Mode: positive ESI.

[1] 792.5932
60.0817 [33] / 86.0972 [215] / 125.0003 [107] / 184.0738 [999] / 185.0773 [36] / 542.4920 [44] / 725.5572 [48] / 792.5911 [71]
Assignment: Likely the lipid PC O-38:6 (C46H82NO7P, [M+H]+). Eluted at 12.3 min.
Annotated peaks: m/z 86.0972 C5H12N+ | m/z 125.0003 C2H6O4P+ | m/z 184.0738 C5H15NO4P+ | m/z 725.5572 C42H78O7P+ loss of C4H5N | m/z 792.5911 C46H83NO7P+ (precursor)

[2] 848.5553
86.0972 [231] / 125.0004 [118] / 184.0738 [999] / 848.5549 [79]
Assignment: A weak lead: PC 38:4, C46H84NO8P, [M+K]+. Another ion of the same compound would help confirm this. Eluted at 11.6 min.
Annotated peaks: m/z 86.0972 C5H12N+ | m/z 848.5549 C46H84KNO8P+ (precursor)

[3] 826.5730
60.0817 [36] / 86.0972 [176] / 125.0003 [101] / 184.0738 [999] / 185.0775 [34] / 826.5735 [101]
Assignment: Tentative composition C49H81NO7P+. Another ion of the same compound would help confirm this. Eluted at 11.9 min.
Annotated peaks: m/z 86.0972 C5H12N+ | m/z 125.0003 C2H6O4P+ | m/z 184.0738 C5H15NO4P+ | m/z 826.5735 C49H81NO7P+ (precursor)

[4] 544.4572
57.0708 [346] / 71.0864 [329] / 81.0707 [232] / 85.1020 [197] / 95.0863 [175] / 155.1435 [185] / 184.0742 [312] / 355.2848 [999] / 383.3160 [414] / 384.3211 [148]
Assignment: Ranked ion formulas (unconfirmed): C31H62NO6+ (score 0.75, explains 76%). If C31H62NO6+: fragment formulas: 383.3160 C23H43O4+, 355.2848 C21H39O4+, 155.1435 C10H19O+, 95.0863 C7H11+, 85.1020 C6H13+, 81.0707 C6H9+, 71.0864 C5H11+, 57.0708 C4H9+. Eluted at 12.7 min.

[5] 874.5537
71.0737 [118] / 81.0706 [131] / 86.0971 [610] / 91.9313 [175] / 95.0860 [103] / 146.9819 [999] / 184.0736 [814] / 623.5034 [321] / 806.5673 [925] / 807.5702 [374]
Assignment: Small ions: 95.0860 C7H11+, 86.0971 C5H12N+, 81.0706 C6H9+. Eluted at 12.8 min.

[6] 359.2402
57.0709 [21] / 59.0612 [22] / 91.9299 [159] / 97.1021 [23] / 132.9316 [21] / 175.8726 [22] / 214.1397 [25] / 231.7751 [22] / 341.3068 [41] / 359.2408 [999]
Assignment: Composition C17H36NaO6+; not identified further. Another ion of the same compound would help confirm this. Eluted at 11.7 min.

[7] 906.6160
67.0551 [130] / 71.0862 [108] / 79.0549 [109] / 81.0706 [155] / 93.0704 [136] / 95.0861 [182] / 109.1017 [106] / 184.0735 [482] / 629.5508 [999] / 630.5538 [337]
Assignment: Small ions: 109.1017 C8H13+, 95.0861 C7H11+, 93.0704 C7H9+, 81.0706 C6H9+, 79.0549 C6H7+, 71.0862 C5H11+, 67.0551 C5H7+. Eluted at 12.4 min.

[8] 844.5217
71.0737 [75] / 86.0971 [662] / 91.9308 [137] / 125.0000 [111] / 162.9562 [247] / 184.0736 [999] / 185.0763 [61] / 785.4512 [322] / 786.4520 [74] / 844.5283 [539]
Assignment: Neutral losses: C3H9N to 785.4512. Small ions: 86.0971 C5H12N+. Eluted at 12.1 min.

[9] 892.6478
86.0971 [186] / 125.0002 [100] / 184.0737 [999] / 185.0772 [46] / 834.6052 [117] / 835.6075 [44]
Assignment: Tentative composition C51H91NO9P+. Eluted at 12.7 min.
Annotated peaks: m/z 86.0971 C5H12N+ | m/z 125.0002 C2H6O4P+ | m/z 184.0737 C5H15NO4P+ | m/z 834.6052 C48H85NO8P+ loss of C3H6O

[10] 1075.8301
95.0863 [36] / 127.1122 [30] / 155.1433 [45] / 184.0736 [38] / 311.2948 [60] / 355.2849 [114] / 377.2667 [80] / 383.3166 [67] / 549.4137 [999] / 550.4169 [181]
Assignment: Composition C62H116NaO12+; not identified further. Some main peaks are unassigned, so the spectrum may be mixed. Eluted at 12.4 min.

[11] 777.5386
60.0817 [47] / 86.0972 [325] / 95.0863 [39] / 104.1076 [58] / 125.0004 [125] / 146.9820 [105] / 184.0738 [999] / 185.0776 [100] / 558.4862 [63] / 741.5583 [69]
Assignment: Small ions: 104.1076 C5H14NO+, 86.0972 C5H12N+. Eluted at 12.6 min.

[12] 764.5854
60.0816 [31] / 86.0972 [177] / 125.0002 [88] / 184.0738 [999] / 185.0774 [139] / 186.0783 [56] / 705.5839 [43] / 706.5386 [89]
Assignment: A weak lead: PC 33:0;O, C41H82NO9P, [M+H]+. This scan alone may not settle the call. Eluted at 12.3 min.
Annotated peaks: m/z 86.0972 C5H12N+ | m/z 125.0002 C2H6O4P+ | m/z 184.0738 C5H15NO4P+ | m/z 705.5839 C40H82O7P+ loss of CHNO2 | m/z 706.5386 C38H77NO8P+ loss of C3H6O

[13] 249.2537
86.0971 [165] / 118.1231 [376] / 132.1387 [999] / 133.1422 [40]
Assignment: Small ions: 132.1387 C7H18NO+, 118.1231 C6H16NO+. Eluted at 11.9 min.

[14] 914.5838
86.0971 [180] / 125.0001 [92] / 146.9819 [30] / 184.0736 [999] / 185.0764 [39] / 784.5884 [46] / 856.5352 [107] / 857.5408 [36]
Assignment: A weak lead: PC 44:10;O2, C52H84NO10P, [M+H]+. Eluted at 12.7 min.
Annotated peaks: m/z 86.0971 C5H12N+ | m/z 125.0001 C2H6O4P+ | m/z 184.0736 C5H15NO4P+ | m/z 856.5352 C49H77O10P+•

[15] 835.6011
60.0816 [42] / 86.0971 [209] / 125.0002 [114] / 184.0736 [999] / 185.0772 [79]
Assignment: Likely the lipid PC 40:6 (C48H84NO8P, [M+H]+). The selected precursor is its M+1 isotope peak. Eluted at 12.7 min.

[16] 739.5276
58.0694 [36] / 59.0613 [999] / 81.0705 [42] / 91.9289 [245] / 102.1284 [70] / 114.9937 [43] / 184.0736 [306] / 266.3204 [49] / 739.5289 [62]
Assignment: Small ions: 102.1284 C6H16N+, 59.0613 C2H7N2+. Eluted at 11.9 min.

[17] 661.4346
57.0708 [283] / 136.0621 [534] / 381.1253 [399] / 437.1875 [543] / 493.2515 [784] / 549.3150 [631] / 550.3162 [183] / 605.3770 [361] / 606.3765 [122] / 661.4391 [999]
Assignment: Tentative composition C42H62O4P+. Eluted at 12.7 min.
Annotated peaks: m/z 57.0708 C4H9+ | m/z 381.1253 C22H22O4P+ | m/z 437.1875 C26H30O4P+ | m/z 493.2515 C30H38O4P+ | m/z 549.3150 C34H46O4P+ | m/z 605.3770 C38H54O4P+ loss of C4H8 | m/z 661.4391 C42H62O4P+ (precursor)
Chance of each structure for C42H61O4P [M+H]+: 0.15 CC(C)(C)c1ccc(OP2(=O)Oc3c(cc(C(C)(C)C)cc3C(C)(C)C)-c3cc(C(C)(C)C)cc(C(C)(C)C)c3O2)c(C(C)(C)C)c1 (in silico) | 0.85 other

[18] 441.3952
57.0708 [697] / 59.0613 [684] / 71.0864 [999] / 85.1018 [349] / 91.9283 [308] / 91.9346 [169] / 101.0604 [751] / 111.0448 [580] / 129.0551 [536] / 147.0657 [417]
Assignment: Small ions: 85.1018 C6H13+, 71.0864 C5H11+, 59.0613 C2H7N2+, 57.0708 C4H9+. Eluted at 12.6 min.

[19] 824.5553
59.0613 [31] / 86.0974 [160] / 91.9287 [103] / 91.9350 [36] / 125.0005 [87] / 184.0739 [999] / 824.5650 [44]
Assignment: Likely the lipid PC 36:2 (C44H84NO8P, [M+K]+). Another ion of the same compound would help confirm this. Eluted at 11.7 min.
Annotated peaks: m/z 86.0974 C5H12N+ | m/z 824.5650 C44H84KNO8P+ (precursor)

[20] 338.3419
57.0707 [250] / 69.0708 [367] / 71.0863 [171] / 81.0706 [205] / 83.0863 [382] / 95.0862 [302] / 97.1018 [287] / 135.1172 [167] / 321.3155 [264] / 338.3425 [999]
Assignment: Ion C22H44NO+, likely [M+H]+ of C22H43NO; structure open. Likely class: Fatty Acyls. Eluted at 12.6 min.
Annotated peaks: m/z 57.0707 C4H9+ | m/z 69.0708 C5H9+ | m/z 71.0863 C5H11+ | m/z 81.0706 C6H9+ | m/z 83.0863 C6H11+ | m/z 95.0862 C7H11+ | m/z 97.1018 C7H13+ | m/z 135.1172 C10H15+ | m/z 321.3155 C22H41O+ loss of NH3 | m/z 338.3425 C22H44NO+ (precursor)

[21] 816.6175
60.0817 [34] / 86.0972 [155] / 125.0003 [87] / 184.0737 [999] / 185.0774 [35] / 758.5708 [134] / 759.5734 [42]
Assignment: Tentative composition C45H87NO9P+. Eluted at 12.4 min.
Annotated peaks: m/z 86.0972 C5H12N+ | m/z 125.0003 C2H6O4P+ | m/z 184.0737 C5H15NO4P+ | m/z 758.5708 C42H81NO8P+ loss of C3H6O

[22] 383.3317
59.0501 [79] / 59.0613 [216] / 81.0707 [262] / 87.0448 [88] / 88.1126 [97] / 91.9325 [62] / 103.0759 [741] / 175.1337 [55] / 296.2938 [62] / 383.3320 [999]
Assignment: Tentative composition C27H43O+. This spectrum alone may not be enough to confirm it. Eluted at 12.0 min.

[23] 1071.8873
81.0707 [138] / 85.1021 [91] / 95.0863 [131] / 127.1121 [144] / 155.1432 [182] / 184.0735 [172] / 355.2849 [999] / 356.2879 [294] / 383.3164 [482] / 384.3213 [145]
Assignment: Small ions: 95.0863 C7H11+, 85.1021 C6H13+, 81.0707 C6H9+. Eluted at 12.4 min.

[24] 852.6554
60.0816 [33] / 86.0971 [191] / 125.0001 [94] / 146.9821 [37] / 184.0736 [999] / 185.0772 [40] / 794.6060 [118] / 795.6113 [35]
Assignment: Tentative composition C49H91NO8P+. Eluted at 12.8 min.
Annotated peaks: m/z 86.0971 C5H12N+ | m/z 125.0001 C2H6O4P+ | m/z 184.0736 C5H15NO4P+ | m/z 794.6060 C46H85NO7P+ loss of C3H6O

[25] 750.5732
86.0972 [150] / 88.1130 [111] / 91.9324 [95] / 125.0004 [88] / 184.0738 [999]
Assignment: Small ions: 88.1130 C5H14N+, 86.0972 C5H12N+. Eluted at 12.2 min.

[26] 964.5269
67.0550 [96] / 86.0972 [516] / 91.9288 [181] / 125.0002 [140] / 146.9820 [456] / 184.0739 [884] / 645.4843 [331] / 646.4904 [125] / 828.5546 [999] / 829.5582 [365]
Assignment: Small ions: 86.0972 C5H12N+, 67.0550 C5H7+. Eluted at 12.1 min.

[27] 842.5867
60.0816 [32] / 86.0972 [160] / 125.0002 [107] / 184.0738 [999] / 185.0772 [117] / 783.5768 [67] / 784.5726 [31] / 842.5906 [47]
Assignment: A weak lead: PC 38:4;O2, C46H84NO10P, [M+H]+. Eluted at 11.7 min.
Annotated peaks: m/z 86.0972 C5H12N+ | m/z 125.0002 C2H6O4P+ | m/z 184.0738 C5H15NO4P+ | m/z 842.5906 C46H85NO10P+ (precursor)

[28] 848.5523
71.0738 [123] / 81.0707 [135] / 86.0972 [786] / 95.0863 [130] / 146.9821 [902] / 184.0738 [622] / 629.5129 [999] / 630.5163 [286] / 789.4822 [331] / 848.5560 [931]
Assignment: Neutral losses: C3H9N to 789.4822. Small ions: 95.0863 C7H11+, 86.0972 C5H12N+, 81.0707 C6H9+. Eluted at 12.2 min.

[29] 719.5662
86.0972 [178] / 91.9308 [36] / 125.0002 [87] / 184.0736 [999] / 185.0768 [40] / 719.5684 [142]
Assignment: Ion C39H80N2O7P+, likely [M+H]+ of C39H79N2O7P; structure open. Eluted at 12.3 min.
Annotated peaks: m/z 86.0972 C5H12N+ | m/z 125.0002 C2H6O4P+ | m/z 184.0736 C5H15NO4P+ | m/z 719.5684 C39H80N2O7P+ (precursor)

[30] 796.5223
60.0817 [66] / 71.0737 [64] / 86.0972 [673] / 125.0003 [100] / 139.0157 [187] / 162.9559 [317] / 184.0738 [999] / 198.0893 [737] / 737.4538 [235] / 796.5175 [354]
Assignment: Neutral losses: C3H9N to 737.4538. Small ions: 86.0972 C5H12N+, 60.0817 C3H10N+. Eluted at 12.4 min.

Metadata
Organism: Homo sapiens
Acquired on: Q-Exactive
Preparation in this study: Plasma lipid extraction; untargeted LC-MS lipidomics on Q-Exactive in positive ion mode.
Clinical group: early-stage lung cancer
Method: positive mode LC-MS, Q-Exactive
Material: plasma
Project: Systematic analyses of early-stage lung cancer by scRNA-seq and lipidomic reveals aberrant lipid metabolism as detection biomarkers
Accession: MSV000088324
